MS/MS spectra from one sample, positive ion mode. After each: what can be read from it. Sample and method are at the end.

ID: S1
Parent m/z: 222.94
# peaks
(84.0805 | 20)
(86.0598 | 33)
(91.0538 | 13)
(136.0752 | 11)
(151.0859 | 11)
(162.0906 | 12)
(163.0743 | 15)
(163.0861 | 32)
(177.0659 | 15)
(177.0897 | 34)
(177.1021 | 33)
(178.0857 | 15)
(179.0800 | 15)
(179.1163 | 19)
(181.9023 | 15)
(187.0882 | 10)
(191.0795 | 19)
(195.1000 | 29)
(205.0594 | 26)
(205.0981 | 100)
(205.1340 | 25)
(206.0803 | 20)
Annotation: No formula scored well. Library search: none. Retention time: 38 s.

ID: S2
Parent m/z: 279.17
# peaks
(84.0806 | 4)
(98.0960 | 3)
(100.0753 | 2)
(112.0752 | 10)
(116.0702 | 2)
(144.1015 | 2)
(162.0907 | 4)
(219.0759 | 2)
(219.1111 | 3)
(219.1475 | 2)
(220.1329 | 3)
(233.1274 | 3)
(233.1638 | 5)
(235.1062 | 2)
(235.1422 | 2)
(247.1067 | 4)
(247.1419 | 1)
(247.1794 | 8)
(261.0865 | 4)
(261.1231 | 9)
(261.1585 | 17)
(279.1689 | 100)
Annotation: Fragments with one fitting formula: 144.1015 C7H14NO2+, 116.0702 C5H10NO2+, 112.0752 C6H10NO+, 100.0753 C5H10NO+, 98.0960 C6H12N+, 84.0806 C5H10N+. Commonly read as 84.0806 (lysine or pipecolate immonium), though other structures fit. No formula scored well. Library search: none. Retention time: 39 s.

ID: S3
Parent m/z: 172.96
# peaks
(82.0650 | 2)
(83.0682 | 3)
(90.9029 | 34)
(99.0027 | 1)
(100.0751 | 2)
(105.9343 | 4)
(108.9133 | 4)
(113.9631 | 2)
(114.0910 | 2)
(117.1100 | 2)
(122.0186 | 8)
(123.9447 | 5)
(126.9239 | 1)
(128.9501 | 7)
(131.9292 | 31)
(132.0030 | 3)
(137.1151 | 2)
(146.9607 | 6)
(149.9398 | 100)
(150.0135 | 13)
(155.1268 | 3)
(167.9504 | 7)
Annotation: Likely inorganic or metal-containing ion. Retention time: 39 s.

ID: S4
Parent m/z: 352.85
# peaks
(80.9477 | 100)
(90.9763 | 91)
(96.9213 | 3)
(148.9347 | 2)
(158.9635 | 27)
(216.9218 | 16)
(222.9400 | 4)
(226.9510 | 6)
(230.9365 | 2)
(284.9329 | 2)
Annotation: Likely inorganic or metal-containing ion. Retention time: 36 s.

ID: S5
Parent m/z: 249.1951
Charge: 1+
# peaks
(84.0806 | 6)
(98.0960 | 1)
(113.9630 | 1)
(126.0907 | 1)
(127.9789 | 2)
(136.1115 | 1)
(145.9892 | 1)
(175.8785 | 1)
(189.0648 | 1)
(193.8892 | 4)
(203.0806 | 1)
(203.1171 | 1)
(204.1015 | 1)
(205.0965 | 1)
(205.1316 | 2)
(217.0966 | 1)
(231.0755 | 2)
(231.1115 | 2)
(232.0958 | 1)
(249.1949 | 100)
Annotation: Fragments with one fitting formula: 136.1115 C9H14N+, 126.0907 C7H12NO+, 98.0960 C6H12N+, 84.0806 C5H10N+. Commonly read as 84.0806 (lysine or pipecolate immonium), though other structures fit. No formula scored well. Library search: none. Retention time: 41 s.

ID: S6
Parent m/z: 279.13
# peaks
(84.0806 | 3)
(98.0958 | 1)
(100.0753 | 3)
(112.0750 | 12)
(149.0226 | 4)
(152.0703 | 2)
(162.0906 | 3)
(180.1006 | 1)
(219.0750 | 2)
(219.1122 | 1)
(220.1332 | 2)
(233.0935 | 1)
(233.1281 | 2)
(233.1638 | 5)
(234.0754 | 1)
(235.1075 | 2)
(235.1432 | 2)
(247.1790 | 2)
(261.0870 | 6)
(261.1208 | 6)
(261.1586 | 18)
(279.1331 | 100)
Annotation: Fragments with one fitting formula: 152.0703 C8H10NO2+, 112.0750 C6H10NO+, 100.0753 C5H10NO+, 98.0958 C6H12N+, 84.0806 C5H10N+. Commonly read as 84.0806 (lysine or pipecolate immonium), though other structures fit. No formula scored well. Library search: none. Retention time: 42 s.

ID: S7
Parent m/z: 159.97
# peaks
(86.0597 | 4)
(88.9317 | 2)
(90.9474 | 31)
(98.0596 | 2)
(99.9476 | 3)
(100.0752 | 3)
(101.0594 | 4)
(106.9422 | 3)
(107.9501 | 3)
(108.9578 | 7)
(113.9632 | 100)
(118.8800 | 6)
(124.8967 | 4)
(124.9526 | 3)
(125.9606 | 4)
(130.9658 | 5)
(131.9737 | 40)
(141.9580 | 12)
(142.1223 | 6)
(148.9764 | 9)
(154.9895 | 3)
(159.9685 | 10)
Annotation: Likely inorganic or metal-containing ion. Retention time: 37 s.

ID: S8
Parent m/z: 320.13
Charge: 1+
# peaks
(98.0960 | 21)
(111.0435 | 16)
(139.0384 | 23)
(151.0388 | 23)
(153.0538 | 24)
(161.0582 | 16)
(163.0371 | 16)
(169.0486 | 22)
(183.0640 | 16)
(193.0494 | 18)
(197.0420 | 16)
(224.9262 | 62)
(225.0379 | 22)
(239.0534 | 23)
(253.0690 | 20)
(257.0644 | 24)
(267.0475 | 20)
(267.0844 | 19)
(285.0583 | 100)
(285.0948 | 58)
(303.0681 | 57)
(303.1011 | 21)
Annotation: Fragments with one fitting formula: 153.0538 C8H9O3+, 139.0384 C7H7O3+, 111.0435 C6H7O2+, 98.0960 C6H12N+. No formula scored well. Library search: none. Retention time: 43 s.

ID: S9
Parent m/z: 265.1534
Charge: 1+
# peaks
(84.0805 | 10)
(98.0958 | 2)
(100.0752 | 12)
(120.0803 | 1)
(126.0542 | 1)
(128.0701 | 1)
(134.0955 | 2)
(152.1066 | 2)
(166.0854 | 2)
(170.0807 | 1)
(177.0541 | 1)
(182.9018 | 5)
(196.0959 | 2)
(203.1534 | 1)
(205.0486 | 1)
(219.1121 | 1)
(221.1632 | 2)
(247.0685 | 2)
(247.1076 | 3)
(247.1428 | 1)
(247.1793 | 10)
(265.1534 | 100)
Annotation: Fragments with one fitting formula: 170.0807 C8H12NO3+, 152.1066 C9H14NO+, 134.0955 C9H12N+, 128.0701 C6H10NO2+, 120.0803 C8H10N+, 100.0752 C5H10NO+, 98.0958 C6H12N+, 84.0805 C5H10N+. Commonly read as 84.0805 (lysine or pipecolate immonium), though other structures fit. No formula scored well. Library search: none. Retention time: 45 s.

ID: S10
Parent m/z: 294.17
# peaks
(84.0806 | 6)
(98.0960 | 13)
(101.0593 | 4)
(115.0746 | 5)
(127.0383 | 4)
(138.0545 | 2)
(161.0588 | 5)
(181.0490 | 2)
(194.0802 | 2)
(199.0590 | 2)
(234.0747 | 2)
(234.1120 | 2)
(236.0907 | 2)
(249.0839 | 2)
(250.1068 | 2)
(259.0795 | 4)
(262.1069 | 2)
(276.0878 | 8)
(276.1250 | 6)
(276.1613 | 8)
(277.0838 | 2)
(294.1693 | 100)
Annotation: Fragments with one fitting formula: 138.0545 C7H8NO2+, 127.0383 C6H7O3+, 101.0593 C5H9O2+, 98.0960 C6H12N+, 84.0806 C5H10N+. Commonly read as 84.0806 (lysine or pipecolate immonium), though other structures fit. No formula scored well. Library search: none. Retention time: 41 s.

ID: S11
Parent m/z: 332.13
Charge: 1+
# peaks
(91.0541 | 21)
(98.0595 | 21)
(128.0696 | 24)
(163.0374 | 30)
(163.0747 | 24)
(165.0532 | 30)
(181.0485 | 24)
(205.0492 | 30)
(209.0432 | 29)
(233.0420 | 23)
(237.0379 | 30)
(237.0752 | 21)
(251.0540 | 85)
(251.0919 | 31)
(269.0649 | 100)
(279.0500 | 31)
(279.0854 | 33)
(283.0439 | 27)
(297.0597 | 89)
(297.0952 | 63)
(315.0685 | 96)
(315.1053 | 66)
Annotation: Fragments with one fitting formula: 98.0595 C5H8NO+, 91.0541 C7H7+. Commonly read as 91.0541 (benzyl or tropylium), though other structures fit. No formula scored well. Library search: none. Retention time: 44 s.

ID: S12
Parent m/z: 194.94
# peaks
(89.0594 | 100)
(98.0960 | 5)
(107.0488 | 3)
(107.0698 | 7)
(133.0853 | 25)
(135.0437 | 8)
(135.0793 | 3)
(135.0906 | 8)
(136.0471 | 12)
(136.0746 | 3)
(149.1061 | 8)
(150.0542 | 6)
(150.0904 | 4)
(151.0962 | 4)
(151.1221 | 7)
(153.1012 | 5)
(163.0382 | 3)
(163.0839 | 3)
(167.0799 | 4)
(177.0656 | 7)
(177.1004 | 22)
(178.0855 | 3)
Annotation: No formula scored well. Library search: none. Retention time: 38 s.

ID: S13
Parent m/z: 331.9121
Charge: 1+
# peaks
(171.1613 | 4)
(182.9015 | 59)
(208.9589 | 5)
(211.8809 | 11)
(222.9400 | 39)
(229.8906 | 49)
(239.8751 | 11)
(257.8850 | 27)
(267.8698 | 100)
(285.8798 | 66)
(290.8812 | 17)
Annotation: Likely inorganic or metal-containing ion. Retention time: 36 s.

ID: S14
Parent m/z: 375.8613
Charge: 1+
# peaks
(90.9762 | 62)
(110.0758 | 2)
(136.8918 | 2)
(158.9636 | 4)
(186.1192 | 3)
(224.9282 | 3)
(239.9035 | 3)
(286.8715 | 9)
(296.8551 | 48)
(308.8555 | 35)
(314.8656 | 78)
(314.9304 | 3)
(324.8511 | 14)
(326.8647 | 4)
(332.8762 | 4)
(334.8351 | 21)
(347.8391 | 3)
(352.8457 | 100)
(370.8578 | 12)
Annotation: Likely inorganic or metal-containing ion. Retention time: 35 s.

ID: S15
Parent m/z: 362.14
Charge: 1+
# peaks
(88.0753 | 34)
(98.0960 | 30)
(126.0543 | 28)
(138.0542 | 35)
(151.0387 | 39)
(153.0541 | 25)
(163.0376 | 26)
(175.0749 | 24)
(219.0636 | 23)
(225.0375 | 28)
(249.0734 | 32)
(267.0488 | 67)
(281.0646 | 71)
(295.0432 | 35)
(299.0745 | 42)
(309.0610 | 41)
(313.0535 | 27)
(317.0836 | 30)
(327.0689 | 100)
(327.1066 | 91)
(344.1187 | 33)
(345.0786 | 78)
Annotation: Fragments with one fitting formula: 153.0541 C8H9O3+, 138.0542 C7H8NO2+, 126.0543 C6H8NO2+, 98.0960 C6H12N+, 88.0753 C4H10NO+. No formula scored well. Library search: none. Retention time: 44 s.

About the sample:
Source given for the study: environmental samples
Acquired on: Q Exactive
Extract: solid phase extraction (PPL), methanol
Material: soil dissolved organic matter
Setting: Amazon rain-forest soil
Method: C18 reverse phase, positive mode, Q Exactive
Data set: Soil DOM
